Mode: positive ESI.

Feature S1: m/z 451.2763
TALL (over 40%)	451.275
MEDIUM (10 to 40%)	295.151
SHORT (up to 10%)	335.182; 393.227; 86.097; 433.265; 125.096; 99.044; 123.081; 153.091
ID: Precursor loses H2O to 433.265. Fragments with one fitting formula: 86.097 C5H12N+. Often a marker: 86.097 (leucine or isoleucine immonium); isomers are possible. tR 3.4 min.

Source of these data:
Organism: Homo sapiens
Acquired on: Q Exactive
This injection: method: C18 positive ESI, Q Exactive; clinical group: healthy; material: vagina; extract: ethanol-water (9:1)
Dataset: Amerindians UrbanizationGradient
Keywords: feces, urine, skin, urban
